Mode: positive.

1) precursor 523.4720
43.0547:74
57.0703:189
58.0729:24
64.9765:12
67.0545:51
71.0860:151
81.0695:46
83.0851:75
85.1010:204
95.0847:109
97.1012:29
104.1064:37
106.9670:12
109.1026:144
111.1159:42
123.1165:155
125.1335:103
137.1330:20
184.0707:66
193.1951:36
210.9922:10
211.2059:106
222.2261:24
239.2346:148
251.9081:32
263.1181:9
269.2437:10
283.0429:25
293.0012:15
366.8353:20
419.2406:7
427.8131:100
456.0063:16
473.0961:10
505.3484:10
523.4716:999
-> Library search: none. Formula: undetermined. Small ions: 123.1165 C9H15+, 104.1064 C5H14NO+, 97.1012 C7H13+, 95.0847 C7H11+, 85.1010 C6H13+, 83.0851 C6H11+, 81.0695 C6H9+, 67.0545 C5H7+, 57.0703 C4H9+, 43.0547 C3H7+. Possible markers: 104.1064 (choline).

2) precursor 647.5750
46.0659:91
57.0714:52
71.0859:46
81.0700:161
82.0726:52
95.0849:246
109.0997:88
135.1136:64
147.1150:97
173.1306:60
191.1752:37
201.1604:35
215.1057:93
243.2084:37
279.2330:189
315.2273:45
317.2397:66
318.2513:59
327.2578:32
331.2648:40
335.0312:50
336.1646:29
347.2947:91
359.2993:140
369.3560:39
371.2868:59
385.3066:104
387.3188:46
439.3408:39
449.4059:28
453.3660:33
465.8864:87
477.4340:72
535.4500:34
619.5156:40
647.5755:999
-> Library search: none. Formula: undetermined. Small ions: 95.0849 C7H11+, 81.0700 C6H9+, 71.0859 C5H11+.

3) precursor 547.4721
57.0703:362 <C4H9+>
64.9782:52
67.0531:149 <C5H7+>
69.0686:77
71.0482:24 <C4H7O+>
71.0863:43 <C5H11+>
81.0699:145 <C6H9+>
84.0065:27
85.1009:94 <C6H13+>
95.0848:335 <C7H11+>
96.0890:100
97.1010:25 <C7H13+>
109.1030:84
111.1182:82
123.1163:81 <C9H15+>
125.1333:18
133.1008:60 <C10H13+>
135.1132:45
137.1333:70
149.1291:16
151.1466:38
163.1447:62
178.1129:14
197.0789:56
211.2059:126 <C14H27O+>
245.2268:29 <C18H29+>
263.2385:159
265.2509:25 <C18H33O+>
267.1202:37
269.9715:27
285.2383:23
355.0766:23
433.1454:17
487.3277:22
529.5106:19
547.4705:999 <C35H63O4+ (precursor)>
-> Tentative composition C35H63O4+.

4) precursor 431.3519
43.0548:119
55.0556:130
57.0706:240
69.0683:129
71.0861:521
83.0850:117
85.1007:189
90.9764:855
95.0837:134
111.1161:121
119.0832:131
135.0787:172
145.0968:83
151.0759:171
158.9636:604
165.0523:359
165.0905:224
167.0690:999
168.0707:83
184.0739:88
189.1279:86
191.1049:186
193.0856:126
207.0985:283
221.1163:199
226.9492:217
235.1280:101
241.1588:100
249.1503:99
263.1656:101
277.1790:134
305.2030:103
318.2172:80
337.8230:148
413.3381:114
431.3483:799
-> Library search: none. Formula: undetermined. Small ions: 145.0968 C6H13N2O2+, 111.1161 C8H15+, 85.1007 C6H13+, 83.0850 C6H11+, 43.0548 C3H7+.

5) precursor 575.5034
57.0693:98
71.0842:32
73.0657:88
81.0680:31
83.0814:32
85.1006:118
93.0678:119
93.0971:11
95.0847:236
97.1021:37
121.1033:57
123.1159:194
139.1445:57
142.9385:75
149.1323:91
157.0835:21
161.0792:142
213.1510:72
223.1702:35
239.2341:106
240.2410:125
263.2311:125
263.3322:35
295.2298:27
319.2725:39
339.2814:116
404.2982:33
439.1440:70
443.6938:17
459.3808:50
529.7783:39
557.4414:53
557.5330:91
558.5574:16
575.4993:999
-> The ion is C37H67O4+.

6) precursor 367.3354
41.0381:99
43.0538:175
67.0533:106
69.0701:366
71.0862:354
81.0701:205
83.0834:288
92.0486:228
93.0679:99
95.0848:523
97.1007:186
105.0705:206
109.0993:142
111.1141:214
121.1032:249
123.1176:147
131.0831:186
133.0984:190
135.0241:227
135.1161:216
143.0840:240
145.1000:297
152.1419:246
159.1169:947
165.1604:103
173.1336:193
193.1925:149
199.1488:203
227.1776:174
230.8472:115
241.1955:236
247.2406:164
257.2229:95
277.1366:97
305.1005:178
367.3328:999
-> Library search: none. Formula candidates: C27H43+, score 0.46. Small ions: 159.1169 C12H15+, 135.1161 C10H15+, 97.1007 C7H13+, 95.0848 C7H11+, 81.0701 C6H9+, 69.0701 C5H9+, 43.0538 C3H7+, 41.0381 C3H5+.

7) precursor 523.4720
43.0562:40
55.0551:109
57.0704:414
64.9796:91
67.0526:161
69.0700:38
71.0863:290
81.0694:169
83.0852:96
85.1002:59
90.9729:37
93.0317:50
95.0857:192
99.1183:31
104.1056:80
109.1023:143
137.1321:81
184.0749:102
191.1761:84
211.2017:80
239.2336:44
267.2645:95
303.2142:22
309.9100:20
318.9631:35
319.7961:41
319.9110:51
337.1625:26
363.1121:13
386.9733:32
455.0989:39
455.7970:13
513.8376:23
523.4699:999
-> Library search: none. Formula: undetermined. Small ions: 137.1321 C10H17+, 95.0857 C7H11+, 83.0852 C6H11+, 81.0694 C6H9+, 69.0700 C5H9+.

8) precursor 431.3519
46.0644:35
57.0705:273 <C4H9+>
71.0849:119 <C5H11+>
81.0690:46 <C6H9+>
85.1009:116 <C6H13+>
90.9764:425
95.0845:36
97.0997:110
109.0996:92
111.1173:56 <C8H15+>
119.0855:170 <C9H11+>
135.0809:195 <C9H11O+>
151.0722:143
158.9623:217
165.0544:85 <C9H9O3+>
165.0922:80
167.0691:999 <C9H11O3+>
177.0903:92 <C11H13O2+>
179.1020:59
181.0861:90 <C10H13O3+>
189.0896:40
191.1018:86
203.1042:65
207.1002:123 <C12H15O3+>
221.1194:50
226.9480:158
229.1911:48
234.9613:61
245.1526:52 <C16H21O2+>
291.8160:58
313.2764:72
319.2258:59 <C20H31O3+>
333.2455:36
403.3524:49
416.3304:56
431.3534:287 <C28H47O3+ (precursor)>
-> Tentative composition C28H47O3+.
Structure candidates for C28H46O3 [M+H]+, most likely first: CC(=CCC1=C(O)C(C)=C(C)C(=O)C1=O)CCCC(C)CCCC(C)CCCC(C)C 28% | CC1=C(C)C2=C(CCC(C)(CCCC(C)CCCC(C)CCCC(C)C)O2)C(=O)C1=O 16% | COC1=C(CC=C(C)CCCC(C)CCCC(C)CCCC(C)C)C(=O)C(C)=CC1=O 4% | something else 52%

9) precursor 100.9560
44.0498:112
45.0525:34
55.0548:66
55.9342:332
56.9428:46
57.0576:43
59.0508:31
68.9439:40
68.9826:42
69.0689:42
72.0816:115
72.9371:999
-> Likely inorganic or metal-containing ion.

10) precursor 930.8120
46.0631:101
54.9139:75
69.0686:83
74.0981:141
90.0912:138 <C4H12NO+>
100.1095:39
127.0706:44
158.9620:59
163.1468:76 <C12H19+>
207.2086:72
219.2066:47
243.2114:145
245.2204:87
261.2199:216 <C18H29O+>
262.2233:83
265.2520:64 <C18H33O+>
341.3041:124 <C21H41O3+>
404.2863:36
575.4091:55
576.0114:57
588.4136:42
599.5021:650 <C39H67O4+>
600.5036:139
603.5307:330
657.8237:67
742.5992:40
743.5835:38
761.9209:64
800.6544:36
857.7341:44
863.7372:140
881.7547:999 <C57H101O6+ (loss of CH7NO)>
882.5950:60
882.7560:239
885.8433:47
898.7791:90
-> Tentative composition C58H108NO7+.

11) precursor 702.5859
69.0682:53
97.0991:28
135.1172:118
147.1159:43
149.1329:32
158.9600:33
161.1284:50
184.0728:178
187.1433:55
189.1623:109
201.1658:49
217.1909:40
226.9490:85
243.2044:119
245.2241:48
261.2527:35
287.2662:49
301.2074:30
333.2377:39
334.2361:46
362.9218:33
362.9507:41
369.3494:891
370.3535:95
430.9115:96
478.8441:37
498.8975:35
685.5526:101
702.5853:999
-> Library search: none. Formula: undetermined. Small ions: 161.1284 C7H17N2O2+, 135.1172 C10H15+.

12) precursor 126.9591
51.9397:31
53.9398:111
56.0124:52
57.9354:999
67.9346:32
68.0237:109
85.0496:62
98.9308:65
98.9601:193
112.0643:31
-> Likely inorganic or metal-containing ion.

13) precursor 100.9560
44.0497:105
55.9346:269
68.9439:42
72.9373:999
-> Likely inorganic or metal-containing ion.

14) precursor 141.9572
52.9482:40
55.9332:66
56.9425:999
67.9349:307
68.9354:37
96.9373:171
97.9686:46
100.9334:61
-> Likely inorganic or metal-containing ion.

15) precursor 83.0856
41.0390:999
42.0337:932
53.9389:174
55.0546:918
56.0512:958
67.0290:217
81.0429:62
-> The ion is C6H11+.

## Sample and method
Species: Homo sapiens
Acquired on: 6545 Q-TOF LC/MS
Title: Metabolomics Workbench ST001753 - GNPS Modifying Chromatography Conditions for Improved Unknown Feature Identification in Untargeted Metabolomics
